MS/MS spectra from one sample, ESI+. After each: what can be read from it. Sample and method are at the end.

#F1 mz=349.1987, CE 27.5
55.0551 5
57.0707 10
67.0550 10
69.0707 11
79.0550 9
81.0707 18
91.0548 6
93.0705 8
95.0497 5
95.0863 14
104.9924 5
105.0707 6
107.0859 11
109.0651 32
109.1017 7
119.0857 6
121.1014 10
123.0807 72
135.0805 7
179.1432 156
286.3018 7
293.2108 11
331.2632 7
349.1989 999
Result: C18H30NaO5+; most likely C18H30O5 as [M+Na]+. No structure assigned. (p = 0.73).
Assigned peaks: 57.0707 = C4H9+; 67.0550 = C5H7+; 69.0707 = C5H9+; 79.0550 = C6H7+; 81.0707 = C6H9+; 93.0705 = C7H9+; 95.0863 = C7H11+; 107.0859 = C8H11+; 109.0651 = C7H9O+; 109.1017 = C8H13+; 121.1014 = C9H13+; 123.0807 = C8H11O+; 135.0805 = C9H11O+; 179.1432 = C12H19O+; 349.1989 = precursor

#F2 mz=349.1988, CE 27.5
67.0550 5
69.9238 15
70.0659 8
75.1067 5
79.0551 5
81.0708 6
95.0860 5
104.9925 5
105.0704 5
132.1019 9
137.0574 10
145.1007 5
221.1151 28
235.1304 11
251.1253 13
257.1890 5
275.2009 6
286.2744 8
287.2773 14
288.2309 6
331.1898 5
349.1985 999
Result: Fragments with one fitting formula: 132.1019 C6H14NO2+, 105.0704 C8H9+, 95.0860 C7H11+.

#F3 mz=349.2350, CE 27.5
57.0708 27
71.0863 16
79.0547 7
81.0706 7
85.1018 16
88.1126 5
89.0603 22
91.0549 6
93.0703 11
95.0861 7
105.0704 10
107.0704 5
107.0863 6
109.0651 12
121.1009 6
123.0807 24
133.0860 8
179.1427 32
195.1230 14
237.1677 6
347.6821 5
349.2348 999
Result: Fragments with one fitting formula: 133.0860 C6H13O3+, 123.0807 C8H11O+, 121.1009 C9H13+, 109.0651 C7H9O+, 107.0704 C4H11O3+, 105.0704 C8H9+, 95.0861 C7H11+, 93.0703 C7H9+, 89.0603 C4H9O2+, 88.1126 C5H14N+, 85.1018 C6H13+, 79.0547 C6H7+.

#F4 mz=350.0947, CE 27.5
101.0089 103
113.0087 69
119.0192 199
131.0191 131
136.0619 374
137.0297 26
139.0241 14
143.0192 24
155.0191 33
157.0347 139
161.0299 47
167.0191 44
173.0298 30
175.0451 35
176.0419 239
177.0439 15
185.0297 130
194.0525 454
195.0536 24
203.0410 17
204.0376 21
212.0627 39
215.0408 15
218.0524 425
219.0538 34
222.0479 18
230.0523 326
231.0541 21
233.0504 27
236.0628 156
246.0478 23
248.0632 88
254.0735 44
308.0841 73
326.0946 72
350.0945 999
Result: Mass differences fit C2H2O to 308.0841, C5H8O4 to 218.0524. Fragments with one fitting formula: 136.0619 C5H6N5+. Ranked ion formulas (unconfirmed): C10H16N5O9+ 0.18.

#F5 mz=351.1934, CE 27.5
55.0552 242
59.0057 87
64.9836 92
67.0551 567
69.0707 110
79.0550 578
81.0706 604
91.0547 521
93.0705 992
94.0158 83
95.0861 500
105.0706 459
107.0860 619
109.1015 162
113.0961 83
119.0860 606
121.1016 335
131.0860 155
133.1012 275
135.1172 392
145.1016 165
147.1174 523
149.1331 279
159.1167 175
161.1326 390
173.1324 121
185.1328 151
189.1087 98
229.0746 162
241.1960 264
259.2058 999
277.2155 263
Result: Fragments with one fitting formula: 173.1324 C13H17+, 161.1326 C12H17+, 159.1167 C12H15+, 149.1331 C11H17+, 147.1174 C11H15+, 145.1016 C11H13+, 135.1172 C10H15+, 133.1012 C10H13+, 131.0860 C10H11+, 121.1016 C9H13+, 119.0860 C9H11+, 113.0961 C7H13O+, 109.1015 C8H13+, 107.0860 C8H11+, 95.0861 C7H11+, 93.0705 C7H9+, 91.0547 C7H7+. Ranked ion formulas (unconfirmed): C21H28NaO3+ 0.11.

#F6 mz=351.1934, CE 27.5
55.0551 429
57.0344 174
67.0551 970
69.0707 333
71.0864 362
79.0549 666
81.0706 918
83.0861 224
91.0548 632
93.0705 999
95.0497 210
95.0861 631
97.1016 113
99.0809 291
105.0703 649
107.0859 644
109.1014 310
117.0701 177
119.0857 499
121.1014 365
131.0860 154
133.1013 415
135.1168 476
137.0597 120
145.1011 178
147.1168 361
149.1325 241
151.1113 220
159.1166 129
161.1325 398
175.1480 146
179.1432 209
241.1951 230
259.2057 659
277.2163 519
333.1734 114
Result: Fragments with one fitting formula: 161.1325 C12H17+, 159.1166 C12H15+, 149.1325 C11H17+, 147.1168 C11H15+, 145.1011 C11H13+, 135.1168 C10H15+, 133.1013 C10H13+, 131.0860 C10H11+, 121.1014 C9H13+, 119.0857 C9H11+, 117.0701 C9H9+, 109.1014 C8H13+, 107.0859 C8H11+, 105.0703 C8H9+, 99.0809 C6H11O+, 97.1016 C7H13+, 95.0861 C7H11+, 95.0497 C6H7O+, 93.0705 C7H9+, 91.0548 C7H7+, 83.0861 C6H11+.

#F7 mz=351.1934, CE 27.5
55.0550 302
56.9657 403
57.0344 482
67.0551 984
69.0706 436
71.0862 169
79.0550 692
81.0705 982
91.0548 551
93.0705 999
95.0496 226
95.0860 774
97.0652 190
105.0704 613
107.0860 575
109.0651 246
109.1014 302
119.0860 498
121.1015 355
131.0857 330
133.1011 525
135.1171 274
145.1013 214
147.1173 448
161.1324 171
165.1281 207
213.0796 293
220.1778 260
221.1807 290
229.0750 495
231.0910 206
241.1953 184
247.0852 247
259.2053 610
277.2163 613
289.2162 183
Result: Fragments with one fitting formula: 165.1281 C11H17O+, 161.1324 C12H17+, 147.1173 C11H15+, 145.1013 C11H13+, 135.1171 C10H15+, 133.1011 C10H13+, 131.0857 C10H11+, 121.1015 C9H13+, 119.0860 C9H11+, 109.1014 C8H13+, 109.0651 C7H9O+, 107.0860 C8H11+, 105.0704 C8H9+, 97.0652 C6H9O+, 95.0860 C7H11+, 95.0496 C6H7O+, 93.0705 C7H9+, 91.0548 C7H7+.

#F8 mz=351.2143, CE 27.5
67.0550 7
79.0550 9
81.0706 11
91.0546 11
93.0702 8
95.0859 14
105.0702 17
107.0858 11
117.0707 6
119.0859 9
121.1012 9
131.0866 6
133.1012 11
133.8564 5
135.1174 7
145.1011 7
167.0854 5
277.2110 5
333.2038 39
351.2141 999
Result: Tentative composition C18H32NaO5+. (p = 0.61).
Assigned peaks: 67.0550 = C5H7+; 79.0550 = C6H7+; 81.0706 = C6H9+; 91.0546 = C7H7+; 93.0702 = C7H9+; 95.0859 = C7H11+; 105.0702 = C8H9+; 107.0858 = C8H11+; 117.0707 = C9H9+; 119.0859 = C9H11+; 121.1012 = C9H13+; 131.0866 = C10H11+; 133.1012 = C10H13+; 135.1174 = C10H15+; 145.1011 = C11H13+; 167.0854 = C13H11+; 333.2038 = C18H30NaO4+ (H2O lost); 351.2141 = precursor

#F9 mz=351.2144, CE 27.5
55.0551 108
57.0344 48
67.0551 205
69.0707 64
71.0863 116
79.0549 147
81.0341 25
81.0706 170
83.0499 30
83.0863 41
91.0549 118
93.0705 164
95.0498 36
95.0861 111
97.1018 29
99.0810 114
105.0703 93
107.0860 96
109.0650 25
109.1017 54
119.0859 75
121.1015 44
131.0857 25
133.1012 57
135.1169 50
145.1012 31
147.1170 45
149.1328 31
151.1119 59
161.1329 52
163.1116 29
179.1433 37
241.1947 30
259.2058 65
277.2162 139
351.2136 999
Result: Tentative composition C18H32NaO5+. This spectrum alone may not be enough to confirm it. (p = 0.57).
Assigned peaks: 55.0551 = C4H7+; 57.0344 = C3H5O+; 67.0551 = C5H7+; 69.0707 = C5H9+; 71.0863 = C5H11+; 79.0549 = C6H7+; 81.0341 = C5H5O+; 81.0706 = C6H9+; 83.0499 = C5H7O+; 83.0863 = C6H11+; 91.0549 = C7H7+; 93.0705 = C7H9+; 95.0498 = C6H7O+; 95.0861 = C7H11+; 97.1018 = C7H13+; 99.0810 = C6H11O+; 105.0703 = C8H9+; 107.0860 = C8H11+; 109.0650 = C7H9O+; 109.1017 = C8H13+; 119.0859 = C9H11+; 121.1015 = C9H13+; 131.0857 = C10H11+; 133.1012 = C10H13+; 135.1169 = C10H15+; 145.1012 = C11H13+; 147.1170 = C11H15+; 149.1328 = C11H17+; 151.1119 = C10H15O+; 161.1329 = C12H17+; 163.1116 = C11H15O+; 179.1433 = C12H19O+; 259.2058 = C18H27O+ (H5NaO4 lost); 277.2162 = C18H29O2+ (H3NaO3 lost); 351.2136 = precursor

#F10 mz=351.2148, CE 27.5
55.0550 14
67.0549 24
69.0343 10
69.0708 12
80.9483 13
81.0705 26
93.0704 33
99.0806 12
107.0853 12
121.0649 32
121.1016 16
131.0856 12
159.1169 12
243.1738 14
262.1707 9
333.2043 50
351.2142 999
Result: Mass differences fit H2O to 333.2043. Fragments with one fitting formula: 159.1169 C12H15+, 131.0856 C10H11+, 121.1016 C9H13+, 121.0649 C8H9O+, 107.0853 C8H11+, 99.0806 C6H11O+, 93.0704 C7H9+, 81.0705 C6H9+.

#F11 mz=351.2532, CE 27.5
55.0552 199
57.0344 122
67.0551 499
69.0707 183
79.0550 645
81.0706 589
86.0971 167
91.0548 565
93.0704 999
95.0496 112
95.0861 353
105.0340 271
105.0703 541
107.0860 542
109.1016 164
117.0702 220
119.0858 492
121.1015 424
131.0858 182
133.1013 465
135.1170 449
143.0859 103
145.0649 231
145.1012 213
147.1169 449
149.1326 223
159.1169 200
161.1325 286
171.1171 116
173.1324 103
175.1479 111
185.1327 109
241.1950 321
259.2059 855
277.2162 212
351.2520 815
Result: Fragments with one fitting formula: 173.1324 C13H17+, 161.1325 C12H17+, 159.1169 C12H15+, 149.1326 C11H17+, 147.1169 C11H15+, 145.1012 C11H13+, 143.0859 C11H11+, 135.1170 C10H15+, 133.1013 C10H13+, 131.0858 C10H11+, 121.1015 C9H13+, 119.0858 C9H11+, 117.0702 C9H9+, 109.1016 C8H13+, 107.0860 C8H11+, 105.0703 C8H9+, 95.0861 C7H11+, 95.0496 C6H7O+, 93.0704 C7H9+, 91.0548 C7H7+.

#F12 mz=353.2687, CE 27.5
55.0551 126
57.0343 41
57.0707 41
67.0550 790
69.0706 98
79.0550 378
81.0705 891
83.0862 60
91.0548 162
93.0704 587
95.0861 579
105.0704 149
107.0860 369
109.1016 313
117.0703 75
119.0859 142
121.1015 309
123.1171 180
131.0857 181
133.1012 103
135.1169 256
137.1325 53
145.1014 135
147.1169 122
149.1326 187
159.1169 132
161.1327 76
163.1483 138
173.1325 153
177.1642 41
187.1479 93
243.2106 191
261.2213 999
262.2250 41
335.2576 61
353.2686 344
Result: A weak lead: MG 18:3, C21H36O4, [M+H]+. (p = 0.57).
Assigned peaks: 55.0551 = C4H7+; 57.0343 = C3H5O+; 57.0707 = C4H9+; 67.0550 = C5H7+; 69.0706 = C5H9+; 79.0550 = C6H7+; 81.0705 = C6H9+; 83.0862 = C6H11+; 91.0548 = C7H7+; 93.0704 = C7H9+; 95.0861 = C7H11+; 105.0704 = C8H9+; 107.0860 = C8H11+; 109.1016 = C8H13+; 117.0703 = C9H9+; 119.0859 = C9H11+; 121.1015 = C9H13+; 123.1171 = C9H15+; 131.0857 = C10H11+; 133.1012 = C10H13+; 135.1169 = C10H15+; 137.1325 = C10H17+; 145.1014 = C11H13+; 147.1169 = C11H15+; 149.1326 = C11H17+; 159.1169 = C12H15+; 161.1327 = C12H17+; 163.1483 = C12H19+; 173.1325 = C13H17+; 177.1642 = C13H21+; 187.1479 = C14H19+; 243.2106 = C18H27+; 261.2213 = C18H29O+ (C3H8O3 lost); 335.2576 = C21H35O3+ (H2O lost); 353.2686 = precursor

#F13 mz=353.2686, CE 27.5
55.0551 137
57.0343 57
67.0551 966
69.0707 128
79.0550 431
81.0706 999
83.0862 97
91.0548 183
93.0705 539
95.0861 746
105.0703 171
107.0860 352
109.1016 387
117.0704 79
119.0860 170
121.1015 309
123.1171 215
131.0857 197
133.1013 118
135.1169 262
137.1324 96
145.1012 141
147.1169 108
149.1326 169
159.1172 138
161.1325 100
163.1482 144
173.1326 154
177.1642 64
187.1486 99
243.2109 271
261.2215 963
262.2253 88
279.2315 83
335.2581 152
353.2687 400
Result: A weak lead: MG 18:3, C21H36O4, [M+H]+. (p = 0.57).
Assigned peaks: 55.0551 = C4H7+; 57.0343 = C3H5O+; 67.0551 = C5H7+; 69.0707 = C5H9+; 79.0550 = C6H7+; 81.0706 = C6H9+; 83.0862 = C6H11+; 91.0548 = C7H7+; 93.0705 = C7H9+; 95.0861 = C7H11+; 105.0703 = C8H9+; 107.0860 = C8H11+; 109.1016 = C8H13+; 117.0704 = C9H9+; 119.0860 = C9H11+; 121.1015 = C9H13+; 123.1171 = C9H15+; 131.0857 = C10H11+; 133.1013 = C10H13+; 135.1169 = C10H15+; 137.1324 = C10H17+; 145.1012 = C11H13+; 147.1169 = C11H15+; 149.1326 = C11H17+; 159.1172 = C12H15+; 161.1325 = C12H17+; 163.1482 = C12H19+; 173.1326 = C13H17+; 177.1642 = C13H21+; 187.1486 = C14H19+; 243.2109 = C18H27+; 261.2215 = C18H29O+ (C3H8O3 lost); 279.2315 = C18H31O2+ (C3H6O2 lost); 335.2581 = C21H35O3+ (H2O lost); 353.2687 = precursor

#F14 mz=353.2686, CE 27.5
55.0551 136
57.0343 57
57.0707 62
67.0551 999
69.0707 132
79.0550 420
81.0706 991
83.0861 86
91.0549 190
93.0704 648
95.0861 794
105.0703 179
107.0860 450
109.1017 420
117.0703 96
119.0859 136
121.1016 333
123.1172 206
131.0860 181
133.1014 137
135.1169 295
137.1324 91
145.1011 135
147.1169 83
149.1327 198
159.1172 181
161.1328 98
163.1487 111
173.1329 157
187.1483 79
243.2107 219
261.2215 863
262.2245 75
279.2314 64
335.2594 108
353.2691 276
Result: A weak lead: MG 18:3, C21H36O4, [M+H]+. (p = 0.57).
Assigned peaks: 55.0551 = C4H7+; 57.0343 = C3H5O+; 57.0707 = C4H9+; 67.0551 = C5H7+; 69.0707 = C5H9+; 79.0550 = C6H7+; 81.0706 = C6H9+; 83.0861 = C6H11+; 91.0549 = C7H7+; 93.0704 = C7H9+; 95.0861 = C7H11+; 105.0703 = C8H9+; 107.0860 = C8H11+; 109.1017 = C8H13+; 117.0703 = C9H9+; 119.0859 = C9H11+; 121.1016 = C9H13+; 123.1172 = C9H15+; 131.0860 = C10H11+; 133.1014 = C10H13+; 135.1169 = C10H15+; 137.1324 = C10H17+; 145.1011 = C11H13+; 147.1169 = C11H15+; 149.1327 = C11H17+; 159.1172 = C12H15+; 161.1328 = C12H17+; 163.1487 = C12H19+; 173.1329 = C13H17+; 187.1483 = C14H19+; 243.2107 = C18H27+; 261.2215 = C18H29O+ (C3H8O3 lost); 279.2314 = C18H31O2+ (C3H6O2 lost); 335.2594 = C21H35O3+ (H2O lost); 353.2691 = precursor

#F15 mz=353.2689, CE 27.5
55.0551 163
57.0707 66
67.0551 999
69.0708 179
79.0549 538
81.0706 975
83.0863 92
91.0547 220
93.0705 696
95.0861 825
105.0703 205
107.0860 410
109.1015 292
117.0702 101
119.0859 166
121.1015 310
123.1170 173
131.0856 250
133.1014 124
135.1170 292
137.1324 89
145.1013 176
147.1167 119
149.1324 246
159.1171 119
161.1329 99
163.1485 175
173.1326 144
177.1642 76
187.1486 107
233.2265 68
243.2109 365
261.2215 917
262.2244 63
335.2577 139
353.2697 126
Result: A weak lead: MG 18:3, C21H36O4, [M+H]+. (p = 0.57).
Assigned peaks: 55.0551 = C4H7+; 57.0707 = C4H9+; 67.0551 = C5H7+; 69.0708 = C5H9+; 79.0549 = C6H7+; 81.0706 = C6H9+; 83.0863 = C6H11+; 91.0547 = C7H7+; 93.0705 = C7H9+; 95.0861 = C7H11+; 105.0703 = C8H9+; 107.0860 = C8H11+; 109.1015 = C8H13+; 117.0702 = C9H9+; 119.0859 = C9H11+; 121.1015 = C9H13+; 123.1170 = C9H15+; 131.0856 = C10H11+; 133.1014 = C10H13+; 135.1170 = C10H15+; 137.1324 = C10H17+; 145.1013 = C11H13+; 147.1167 = C11H15+; 149.1324 = C11H17+; 159.1171 = C12H15+; 161.1329 = C12H17+; 163.1485 = C12H19+; 173.1326 = C13H17+; 177.1642 = C13H21+; 187.1486 = C14H19+; 233.2265 = C17H29+; 243.2109 = C18H27+; 261.2215 = C18H29O+ (C3H8O3 lost); 335.2577 = C21H35O3+ (H2O lost); 353.2697 = precursor

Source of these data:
Organism listed for the study: Sagittaria trifolia
Mass spectrometer: Q Exactive
Project: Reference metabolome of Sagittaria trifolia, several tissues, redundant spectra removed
